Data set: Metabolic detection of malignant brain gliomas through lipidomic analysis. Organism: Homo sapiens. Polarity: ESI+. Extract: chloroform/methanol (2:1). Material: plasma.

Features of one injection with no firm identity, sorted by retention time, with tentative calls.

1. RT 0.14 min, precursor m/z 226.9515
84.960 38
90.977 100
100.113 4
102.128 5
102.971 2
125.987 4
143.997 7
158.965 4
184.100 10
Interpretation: Likely inorganic or metal-containing ion. Confidence 0.80.

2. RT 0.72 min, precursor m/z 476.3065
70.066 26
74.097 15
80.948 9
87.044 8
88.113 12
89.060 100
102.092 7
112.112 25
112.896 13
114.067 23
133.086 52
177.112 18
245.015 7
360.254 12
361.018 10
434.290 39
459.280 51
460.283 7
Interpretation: Best ion formula, uncertain: C20H46NO11+. Confidence 0.69.
Assigned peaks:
- 459.280 C20H43O11+ loss of NH3
- 177.112 C8H17O4+
- 133.086 C6H13O3+
- 89.060 C4H9O2+
- 87.044 C4H7O2+

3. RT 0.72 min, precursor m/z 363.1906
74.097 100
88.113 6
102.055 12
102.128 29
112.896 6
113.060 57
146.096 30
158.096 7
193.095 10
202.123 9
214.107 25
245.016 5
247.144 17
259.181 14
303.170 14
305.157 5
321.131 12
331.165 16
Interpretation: Likely Remifentanil Acid, CCC(=O)N(c1ccccc1)C1(C(=O)OC)CCN(CCC(=O)O)CC1 (C19H26N2O5, [M+H]+). Confidence 0.82.
Chance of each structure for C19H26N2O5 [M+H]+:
- Remifentanil Acid, CCC(=O)N(c1ccccc1)C1(C(=O)OC)CCN(CCC(=O)O)CC1: 0.82
- something else: 0.18
Assigned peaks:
- 331.165 C18H23N2O4+ loss of CH4O
- 303.170 C17H23N2O3+ loss of C2H4O2
- 259.181 C16H23N2O+
- 247.144 C14H19N2O2+
- 214.107 C10H16NO4+
- 202.123 C13H16NO+
- 158.096 C11H12N+
- 146.096 C10H12N+
- 113.060 C6H9O2+
- 102.128 C6H16N+
- 102.055 C4H8NO2+
- 88.113 C5H14N+
- 74.097 C4H12N+

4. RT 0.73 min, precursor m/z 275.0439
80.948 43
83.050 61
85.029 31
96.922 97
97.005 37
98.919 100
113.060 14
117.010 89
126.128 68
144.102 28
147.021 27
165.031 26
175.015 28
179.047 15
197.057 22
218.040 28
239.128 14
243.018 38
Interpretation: Best ion formula, uncertain: C7H17O7P2+. This ion alone may not settle the call.

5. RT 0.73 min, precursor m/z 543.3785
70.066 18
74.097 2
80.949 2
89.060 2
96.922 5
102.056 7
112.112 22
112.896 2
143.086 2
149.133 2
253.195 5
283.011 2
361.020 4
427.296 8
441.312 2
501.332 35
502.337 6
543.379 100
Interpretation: Mass differences fit C3H6 to 501.332. Small ions: 149.133 C11H17+, 143.086 C11H11+, 112.112 C7H14N+, 102.056 C4H8NO2+, 89.060 C4H9O2+, 74.097 C4H12N+, 70.066 C4H8N+. No formula scored well. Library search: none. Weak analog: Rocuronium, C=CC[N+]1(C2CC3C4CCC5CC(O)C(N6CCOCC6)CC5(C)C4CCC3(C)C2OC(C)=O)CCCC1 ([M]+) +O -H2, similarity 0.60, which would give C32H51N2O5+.

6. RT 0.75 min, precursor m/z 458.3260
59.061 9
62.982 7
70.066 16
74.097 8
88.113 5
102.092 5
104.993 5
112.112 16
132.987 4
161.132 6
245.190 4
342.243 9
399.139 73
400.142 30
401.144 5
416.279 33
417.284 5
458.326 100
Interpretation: Mass differences fit C3H6 to 416.279. Small ions: 161.132 C12H17+, 112.112 C7H14N+, 88.113 C5H14N+, 74.097 C4H12N+, 70.066 C4H8N+, 59.061 C2H7N2+. No formula scored well. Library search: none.

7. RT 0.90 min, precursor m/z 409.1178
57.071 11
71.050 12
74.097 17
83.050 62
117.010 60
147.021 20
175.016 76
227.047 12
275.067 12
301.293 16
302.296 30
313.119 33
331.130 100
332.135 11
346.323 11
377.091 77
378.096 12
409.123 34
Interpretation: Small ions: 74.097 C4H12N+, 71.050 C4H7O+, 57.071 C4H9+. No formula scored well. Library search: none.

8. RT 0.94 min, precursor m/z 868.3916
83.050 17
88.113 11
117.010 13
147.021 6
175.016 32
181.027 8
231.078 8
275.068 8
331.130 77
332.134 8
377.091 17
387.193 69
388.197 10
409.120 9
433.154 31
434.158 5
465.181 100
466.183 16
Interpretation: Small ions: 88.113 C5H14N+, 83.050 C5H7O+. No formula scored well. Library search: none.

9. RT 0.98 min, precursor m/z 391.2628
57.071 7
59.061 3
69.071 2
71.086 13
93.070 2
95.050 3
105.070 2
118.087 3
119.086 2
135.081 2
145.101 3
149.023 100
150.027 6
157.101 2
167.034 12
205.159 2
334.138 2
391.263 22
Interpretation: Best ion formula, uncertain: C27H35O2+. The call may need more than this one scan. Some main peaks are unassigned, so the spectrum may be mixed.

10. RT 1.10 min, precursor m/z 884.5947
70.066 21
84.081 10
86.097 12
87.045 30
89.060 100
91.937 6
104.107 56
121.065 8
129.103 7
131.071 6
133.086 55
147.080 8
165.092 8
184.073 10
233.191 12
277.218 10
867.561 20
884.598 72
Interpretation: Best ion formula, uncertain: C44H86NO16+. A better scan would help confirm this. Confidence 0.70.
Assigned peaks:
- 884.598 C44H86NO16+ precursor
- 277.218 C18H29O2+
- 233.191 C16H25O+
- 165.092 C10H13O2+
- 147.080 C10H11O+
- 133.086 C6H13O3+
- 131.071 C6H11O3+
- 121.065 C8H9O+
- 89.060 C4H9O2+
- 87.045 C4H7O2+

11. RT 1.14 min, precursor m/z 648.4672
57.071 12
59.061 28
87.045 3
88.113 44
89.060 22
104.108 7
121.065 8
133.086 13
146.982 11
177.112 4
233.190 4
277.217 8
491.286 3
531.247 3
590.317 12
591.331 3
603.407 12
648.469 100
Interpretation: Best ion formula, uncertain: C34H66NO10+. A better scan would help confirm this. Confidence 0.88.
Assigned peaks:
- 648.469 C34H66NO10+ precursor
- 491.286 C24H43O10+
- 277.217 C18H29O2+
- 233.190 C16H25O+
- 121.065 C8H9O+
- 87.045 C4H7O2+
- 57.071 C4H9+

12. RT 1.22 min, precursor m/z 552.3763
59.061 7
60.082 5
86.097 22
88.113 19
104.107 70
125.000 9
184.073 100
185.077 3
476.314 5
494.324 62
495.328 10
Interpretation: Small ions: 104.107 C5H14NO+, 88.113 C5H14N+, 86.097 C5H12N+, 60.082 C3H10N+, 59.061 C2H7N2+. No formula scored well. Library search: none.

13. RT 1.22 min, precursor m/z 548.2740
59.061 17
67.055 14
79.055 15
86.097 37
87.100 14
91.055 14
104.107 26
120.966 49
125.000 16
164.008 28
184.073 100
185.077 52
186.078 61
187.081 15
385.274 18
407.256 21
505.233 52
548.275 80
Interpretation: Best ion formula, uncertain: C27H44NNaO7P+. Confidence 0.64.
Assigned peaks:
- 548.275 C27H44NNaO7P+ precursor
- 505.233 C25H39NaO7P+ loss of C2H5N
- 186.078 C8H12NO4+
- 164.008 C2H8NNaO4P+
- 104.107 C5H14NO+
- 91.055 C7H7+
- 86.097 C5H12N+
- 79.055 C6H7+
- 67.055 C5H7+

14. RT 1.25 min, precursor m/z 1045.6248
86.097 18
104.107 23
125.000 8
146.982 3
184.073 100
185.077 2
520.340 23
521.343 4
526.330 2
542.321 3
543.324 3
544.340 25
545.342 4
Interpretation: Small ions: 104.107 C5H14NO+, 86.097 C5H12N+. No formula scored well. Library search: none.

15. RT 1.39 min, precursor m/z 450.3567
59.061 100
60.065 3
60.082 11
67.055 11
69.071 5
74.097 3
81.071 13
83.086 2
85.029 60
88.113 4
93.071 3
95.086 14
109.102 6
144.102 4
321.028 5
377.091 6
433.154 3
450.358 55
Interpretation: Ion formula C27H48NO4+; adduct and structure open. Confidence 1.00.
Assigned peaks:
- 450.358 C27H48NO4+ precursor
- 109.102 C8H13+
- 95.086 C7H11+
- 85.029 C4H5O2+
- 81.071 C6H9+
- 69.071 C5H9+
- 67.055 C5H7+
- 60.082 C3H10N+
